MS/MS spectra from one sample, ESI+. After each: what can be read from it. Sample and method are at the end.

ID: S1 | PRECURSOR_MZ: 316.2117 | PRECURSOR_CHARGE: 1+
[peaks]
102.0912 [4]; 107.9227 [4]; 115.0390 [5] <C5H7O3+>; 159.0651 [28] <C7H11O4+>; 176.0920 [19] <C7H14NO4+>; 216.1231 [100] <C10H18NO4+>; 217.1258 [6]; 316.2109 [92] <C16H30NO5+ (precursor)>
Assignment: [M+H]+ of C16H29NO5; best candidate, uncertain: COC(=O)CCC(=O)OCCN1C(C)(C)CC(O)CC1(C)C. Observed at 1.4 min.
Chance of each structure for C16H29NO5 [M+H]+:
  COC(=O)CCC(=O)OCCN1C(C)(C)CC(O)CC1(C)C (0.64)
  C=C(CC(=O)OC)OOCCN1C(C)(C)CC(O)CC1(C)C (0.06)
  COC(=O)CCC(=O)OCCN1C(C)(C)CCC(O)C1(C)C (0.03)
  not listed (0.27)

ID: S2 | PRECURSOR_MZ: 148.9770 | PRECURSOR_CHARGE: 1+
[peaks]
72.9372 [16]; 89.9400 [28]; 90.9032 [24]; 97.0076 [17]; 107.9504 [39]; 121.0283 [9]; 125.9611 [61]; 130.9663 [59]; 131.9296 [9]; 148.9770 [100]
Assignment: Likely inorganic or metal-containing ion. Observed at 1.4 min.

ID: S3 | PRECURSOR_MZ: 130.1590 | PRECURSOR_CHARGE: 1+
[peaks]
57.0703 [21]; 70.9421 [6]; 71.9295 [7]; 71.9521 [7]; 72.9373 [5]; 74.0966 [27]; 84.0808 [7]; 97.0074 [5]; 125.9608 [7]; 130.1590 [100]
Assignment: Ion formula C8H20N+; adduct and structure open. Observed at 1.4 min.

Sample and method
Organism: Homo sapiens
Instrument: Q Exactive
Material: blood plasma
Clinical group: sleep deprivation
Sampling clock time: 23:15
Method: C18 positive mode Q Exactive
Time: Visit1
Extract: methanol-water (4:1)
Title: ONR Primary - Human-Plasma
